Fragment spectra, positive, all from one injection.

{"Spectrum": "S1", "Pepmass": 509.5018, "peaks": [[226.214,12],[253.265,12,"C16H33N2+"],[254.248,80,"C16H32NO+"],[255.251,15],[271.275,21,"C16H35N2O+"],[281.296,12,"C18H37N2+"],[282.279,100,"C18H36NO+"],[283.284,20],[299.307,22,"C18H39N2O+"],[310.312,5,"C20H40NO+"]]}
Result: [M+H]+ of C32H64N2O2; a weak lead is N-[2-(tetradecanoylamino)ethyl]hexadecanamide, CCCCCCCCCCCCCCCC(=O)NCCNC(=O)CCCCCCCCCCCCC or something close to it. Class: Fatty Acyls. Retention 11.1 min.
Chance of each structure for C32H64N2O2 [M+H]+: N-[2-(tetradecanoylamino)ethyl]hexadecanamide, CCCCCCCCCCCCCCCC(=O)NCCNC(=O)CCCCCCCCCCCCC 0.50; something else 0.50

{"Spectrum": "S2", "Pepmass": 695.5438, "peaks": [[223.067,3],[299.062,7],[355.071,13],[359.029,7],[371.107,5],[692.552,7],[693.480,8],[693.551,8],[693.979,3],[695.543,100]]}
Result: Reads as siloxane background ion. Retention 11.2 min.

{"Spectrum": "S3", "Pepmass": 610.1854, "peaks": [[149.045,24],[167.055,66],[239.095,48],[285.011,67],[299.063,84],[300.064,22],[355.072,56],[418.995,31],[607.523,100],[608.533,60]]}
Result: Reads as siloxane background ion. A better scan would help confirm this. Retention 11.6 min.

{"Spectrum": "S4", "Pepmass": 680.4813, "peaks": [[439.204,19,"C26H32O4P+"],[495.267,92,"C30H40O4P+"],[496.272,25],[551.329,89,"C34H48O4P+"],[552.331,44],[607.393,100,"C38H56O4P+"],[608.391,38],[663.456,74,"C42H64O4P+"],[664.459,27],[677.530,13]]}
Result: [M+NH4]+ of C42H63O4P, probably Tris(2,4-di-tert-butylphenyl)phosphate, CC(C)(C)c1ccc(OP(=O)(Oc2ccc(C(C)(C)C)cc2C(C)(C)C)Oc2ccc(C(C)(C)C)cc2C(C)(C)C)c(C(C)(C)C)c1. Class: Organic phosphoric acids and derivatives. Retention 11.8 min.
Chance of each structure for C42H63O4P [M+NH4]+: Tris(2,4-di-tert-butylphenyl)phosphate, CC(C)(C)c1ccc(OP(=O)(Oc2ccc(C(C)(C)C)cc2C(C)(C)C)Oc2ccc(C(C)(C)C)cc2C(C)(C)C)c(C(C)(C)C)c1 0.83; something else 0.17

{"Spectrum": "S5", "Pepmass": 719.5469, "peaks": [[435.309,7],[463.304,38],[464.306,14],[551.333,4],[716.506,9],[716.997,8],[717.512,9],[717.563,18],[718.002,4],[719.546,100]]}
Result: Tentative composition C43H75O8+. This ion alone may not settle the call. Retention 11.8 min.

{"Spectrum": "S6", "Pepmass": 701.5362, "peaks": [[307.267,3],[419.281,36,"C25H39O5+"],[420.280,10],[425.219,2],[698.480,2],[698.950,3],[699.378,2],[699.448,2],[699.576,17],[701.534,100,"C43H73O7+ (precursor)"]]}
Result: Tentative composition C43H73O7+. Retention 11.9 min.

{"Spectrum": "S7", "Pepmass": 537.5361, "peaks": [[281.296,13,"C18H37N2+"],[282.279,100,"C18H36NO+"],[283.283,20],[284.286,2],[299.306,22,"C18H39N2O+"],[300.309,4],[537.536,3,"C34H69N2O2+ (precursor)"]]}
Result: [M+H]+ of C34H68N2O2; a weak lead is N-[2-(hexadecanoylamino)ethyl]hexadecanamide, CCCCCCCCCCCCCCCC(=O)NCCNC(=O)CCCCCCCCCCCCCCC or something close to it. Class: Fatty Acyls. Retention 11.9 min.
Chance of each structure for C34H68N2O2 [M+H]+: N-[2-(hexadecanoylamino)ethyl]hexadecanamide, CCCCCCCCCCCCCCCC(=O)NCCNC(=O)CCCCCCCCCCCCCCC 0.68; something else 0.32

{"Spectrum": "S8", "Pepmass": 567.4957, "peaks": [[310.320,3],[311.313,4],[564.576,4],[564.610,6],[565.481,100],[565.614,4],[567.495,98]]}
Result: Ranked ion formulas (unconfirmed): C35H67O5+ (score 0.12, explains 49%). Retention 12.0 min.

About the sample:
Instrument: maXis
Preparation in this study: Standard ethanol extraction; C18 reversed-phase UHPLC, Bruker maXis Impact QTOF, positive polarity LC-MS/MS.
Material: standard mix
Method: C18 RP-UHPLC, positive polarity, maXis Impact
Run type: standard
Dataset: GFOP - Food - Plate18 fermentedLQ
